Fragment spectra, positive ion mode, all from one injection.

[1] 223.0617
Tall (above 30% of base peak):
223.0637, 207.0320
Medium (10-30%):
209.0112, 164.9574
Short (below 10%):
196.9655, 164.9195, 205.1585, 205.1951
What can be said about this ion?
Likely siloxane background ion. Elutes at 34.1 min.

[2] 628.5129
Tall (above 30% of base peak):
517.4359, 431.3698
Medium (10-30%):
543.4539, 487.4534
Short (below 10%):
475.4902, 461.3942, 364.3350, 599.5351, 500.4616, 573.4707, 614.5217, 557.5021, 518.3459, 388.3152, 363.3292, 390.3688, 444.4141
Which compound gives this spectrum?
Likely inorganic or metal-containing ion. A better scan would help confirm this. Elutes at 35.2 min.

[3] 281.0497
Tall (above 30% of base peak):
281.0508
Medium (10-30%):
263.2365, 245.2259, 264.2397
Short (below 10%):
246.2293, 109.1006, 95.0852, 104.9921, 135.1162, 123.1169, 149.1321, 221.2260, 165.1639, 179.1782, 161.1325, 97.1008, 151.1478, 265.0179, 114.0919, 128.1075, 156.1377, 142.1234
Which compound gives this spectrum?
Unknown. Elutes at 35.7 min.

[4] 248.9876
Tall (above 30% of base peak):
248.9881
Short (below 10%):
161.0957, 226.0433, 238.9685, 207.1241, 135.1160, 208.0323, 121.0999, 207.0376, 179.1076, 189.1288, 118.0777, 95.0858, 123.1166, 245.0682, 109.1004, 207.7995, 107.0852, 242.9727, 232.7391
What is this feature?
Unknown. Elutes at 34.1 min.

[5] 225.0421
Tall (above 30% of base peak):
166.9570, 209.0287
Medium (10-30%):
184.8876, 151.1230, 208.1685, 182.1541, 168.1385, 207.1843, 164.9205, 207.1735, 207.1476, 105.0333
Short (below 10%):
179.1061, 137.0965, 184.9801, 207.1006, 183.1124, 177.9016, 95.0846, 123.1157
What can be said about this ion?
Unknown. Elutes at 34.2 min.

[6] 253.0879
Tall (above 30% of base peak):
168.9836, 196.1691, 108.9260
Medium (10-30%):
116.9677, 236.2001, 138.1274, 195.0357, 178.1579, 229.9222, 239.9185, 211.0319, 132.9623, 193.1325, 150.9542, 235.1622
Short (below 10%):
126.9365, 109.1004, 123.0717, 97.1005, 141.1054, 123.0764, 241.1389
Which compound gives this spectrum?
Fragments with one fitting formula: 97.1005 C7H13+. Elutes at 35.9 min.

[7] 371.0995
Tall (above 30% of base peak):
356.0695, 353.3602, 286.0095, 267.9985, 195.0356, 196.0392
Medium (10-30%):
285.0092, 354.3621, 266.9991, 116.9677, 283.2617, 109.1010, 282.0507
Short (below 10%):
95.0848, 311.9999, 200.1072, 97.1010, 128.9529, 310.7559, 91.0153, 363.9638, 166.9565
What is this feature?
Likely siloxane background ion. A better scan would help confirm this. Elutes at 34.2 min.

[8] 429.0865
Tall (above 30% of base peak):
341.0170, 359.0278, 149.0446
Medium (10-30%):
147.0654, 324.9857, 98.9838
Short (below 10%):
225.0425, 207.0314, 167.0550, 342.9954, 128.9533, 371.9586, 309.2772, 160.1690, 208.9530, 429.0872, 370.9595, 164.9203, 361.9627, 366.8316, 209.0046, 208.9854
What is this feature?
Likely siloxane background ion. Elutes at 34.2 min.

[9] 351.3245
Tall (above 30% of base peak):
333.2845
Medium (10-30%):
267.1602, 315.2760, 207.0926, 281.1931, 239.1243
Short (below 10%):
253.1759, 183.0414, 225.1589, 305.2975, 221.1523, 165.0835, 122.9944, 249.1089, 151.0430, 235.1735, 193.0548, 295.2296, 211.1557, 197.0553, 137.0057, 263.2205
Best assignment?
The ion is C23H43O2+. A better scan would help confirm this. Some main peaks are unassigned, so the spectrum may be mixed. Elutes at 34.3 min.

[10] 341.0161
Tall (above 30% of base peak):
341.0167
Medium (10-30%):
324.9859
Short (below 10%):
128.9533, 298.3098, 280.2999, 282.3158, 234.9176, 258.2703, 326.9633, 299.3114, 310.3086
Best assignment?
Likely inorganic or metal-containing ion. A better scan would help confirm this. Elutes at 34.0 min.

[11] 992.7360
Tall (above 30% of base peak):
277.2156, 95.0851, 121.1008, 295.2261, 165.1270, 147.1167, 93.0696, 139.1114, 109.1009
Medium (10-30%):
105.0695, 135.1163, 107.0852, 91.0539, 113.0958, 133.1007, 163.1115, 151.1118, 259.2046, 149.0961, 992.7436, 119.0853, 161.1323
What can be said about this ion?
Tentative composition C57H102NO12+. Elutes at 36.2 min.
Peak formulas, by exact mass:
m/z 91.0539 C7H7+
m/z 93.0696 C7H9+
m/z 95.0851 C7H11+
m/z 105.0695 C8H9+
m/z 107.0852 C8H11+
m/z 109.1009 C8H13+
m/z 113.0958 C7H13O+
m/z 119.0853 C9H11+
m/z 121.1008 C9H13+
m/z 133.1007 C10H13+
m/z 135.1163 C10H15+
m/z 139.1114 C9H15O+
m/z 147.1167 C11H15+
m/z 149.0961 C10H13O+
m/z 151.1118 C10H15O+
m/z 161.1323 C12H17+
m/z 163.1115 C11H15O+
m/z 165.1270 C11H17O+
m/z 259.2046 C18H27O+
m/z 277.2156 C18H29O2+
m/z 295.2261 C18H31O3+
m/z 992.7436 C57H102NO12+ precursor

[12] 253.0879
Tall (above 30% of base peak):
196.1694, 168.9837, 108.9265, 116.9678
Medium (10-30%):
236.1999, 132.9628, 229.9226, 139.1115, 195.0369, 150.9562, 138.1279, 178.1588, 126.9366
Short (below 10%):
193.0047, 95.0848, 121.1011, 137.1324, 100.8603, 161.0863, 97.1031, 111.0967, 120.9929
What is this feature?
Fragments with one fitting formula: 139.1115 C9H15O+, 121.1011 C9H13+, 95.0848 C7H11+. Elutes at 34.7 min.

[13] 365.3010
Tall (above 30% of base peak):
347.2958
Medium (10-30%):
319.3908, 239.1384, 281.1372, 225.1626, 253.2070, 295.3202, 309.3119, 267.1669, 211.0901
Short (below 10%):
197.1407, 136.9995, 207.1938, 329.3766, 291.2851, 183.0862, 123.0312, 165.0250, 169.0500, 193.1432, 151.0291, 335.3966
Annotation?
Tentative composition C21H42NaO3+. Another ion of the same compound would help confirm this. Elutes at 36.2 min.

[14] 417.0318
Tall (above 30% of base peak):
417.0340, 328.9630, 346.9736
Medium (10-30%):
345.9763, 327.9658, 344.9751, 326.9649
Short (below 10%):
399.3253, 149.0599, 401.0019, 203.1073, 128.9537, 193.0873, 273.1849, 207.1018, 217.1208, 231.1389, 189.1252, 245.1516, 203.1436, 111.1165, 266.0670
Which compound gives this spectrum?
Likely inorganic or metal-containing ion. Elutes at 34.0 min.

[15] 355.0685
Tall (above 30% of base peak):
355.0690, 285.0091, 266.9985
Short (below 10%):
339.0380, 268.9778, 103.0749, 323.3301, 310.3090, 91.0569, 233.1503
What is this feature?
Likely siloxane background ion. Elutes at 34.6 min.

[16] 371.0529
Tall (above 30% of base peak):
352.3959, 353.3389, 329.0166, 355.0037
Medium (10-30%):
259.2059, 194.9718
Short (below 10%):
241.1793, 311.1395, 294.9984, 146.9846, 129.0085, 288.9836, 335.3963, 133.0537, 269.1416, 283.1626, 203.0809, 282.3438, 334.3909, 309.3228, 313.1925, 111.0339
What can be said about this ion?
Likely metal adduct ion. A better scan would help confirm this. Elutes at 36.1 min.

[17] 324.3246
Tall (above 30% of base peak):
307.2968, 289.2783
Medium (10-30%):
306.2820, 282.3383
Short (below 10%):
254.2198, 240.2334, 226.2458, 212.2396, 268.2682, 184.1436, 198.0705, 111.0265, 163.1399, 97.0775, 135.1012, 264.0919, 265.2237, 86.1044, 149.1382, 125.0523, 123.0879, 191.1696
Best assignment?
The ion is C21H42NO+. A better scan would help confirm this. Elutes at 34.0 min.

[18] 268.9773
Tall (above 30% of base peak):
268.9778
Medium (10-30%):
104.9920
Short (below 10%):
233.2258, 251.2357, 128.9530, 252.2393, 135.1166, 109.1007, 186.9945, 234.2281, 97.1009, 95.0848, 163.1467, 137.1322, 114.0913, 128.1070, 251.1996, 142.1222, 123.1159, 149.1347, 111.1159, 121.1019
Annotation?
Unassigned. Elutes at 33.6 min.

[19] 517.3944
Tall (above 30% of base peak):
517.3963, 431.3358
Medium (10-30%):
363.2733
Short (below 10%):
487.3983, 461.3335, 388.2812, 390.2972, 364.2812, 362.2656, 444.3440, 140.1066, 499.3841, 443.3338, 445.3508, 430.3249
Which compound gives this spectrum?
Candidate ion formulas, none certain: C26H53N4O6+, score 0.35; C29H54N2NaO4+, score 0.14. Elutes at 35.1 min.

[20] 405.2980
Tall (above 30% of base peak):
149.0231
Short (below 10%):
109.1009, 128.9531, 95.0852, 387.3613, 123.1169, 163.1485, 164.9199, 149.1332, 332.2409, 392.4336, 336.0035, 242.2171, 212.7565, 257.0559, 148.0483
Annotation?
Tentative composition C25H41O4+. Likely class: Benzene and substituted derivatives. A better scan would help confirm this. Elutes at 34.5 min.
Peak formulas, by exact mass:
m/z 95.0852 C7H11+
m/z 109.1009 C8H13+
m/z 123.1169 C9H15+
m/z 149.0231 C8H5O3+
m/z 163.1485 C12H19+

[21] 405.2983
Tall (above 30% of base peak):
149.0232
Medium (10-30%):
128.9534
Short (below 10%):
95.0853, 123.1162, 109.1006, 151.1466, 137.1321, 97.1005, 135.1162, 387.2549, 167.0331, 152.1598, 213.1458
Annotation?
Tentative composition C25H41O4+. Elutes at 35.7 min.
Peak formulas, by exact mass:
m/z 95.0853 C7H11+
m/z 109.1006 C8H13+
m/z 123.1162 C9H15+
m/z 137.1321 C10H17+
m/z 149.0232 C8H5O3+

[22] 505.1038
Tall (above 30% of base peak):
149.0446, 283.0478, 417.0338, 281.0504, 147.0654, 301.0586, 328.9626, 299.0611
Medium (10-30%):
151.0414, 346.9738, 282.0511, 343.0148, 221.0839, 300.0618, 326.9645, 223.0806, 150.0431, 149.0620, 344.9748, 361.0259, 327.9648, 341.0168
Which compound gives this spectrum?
Fragments with one fitting formula: 149.0446 C5H9O5+, 147.0654 C6H11O4+. Elutes at 33.7 min.

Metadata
Source: Homo sapiens
Mass spectrometer: LTQ Orbitrap Velos
Preparation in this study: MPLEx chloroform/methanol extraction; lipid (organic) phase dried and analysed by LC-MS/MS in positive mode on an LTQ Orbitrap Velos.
Time: 12 hours
Method: lipidomics, positive mode
Material: Calu-3 2B4 cells
Treatment: MERS-CoV expressing RFP infection
Dataset: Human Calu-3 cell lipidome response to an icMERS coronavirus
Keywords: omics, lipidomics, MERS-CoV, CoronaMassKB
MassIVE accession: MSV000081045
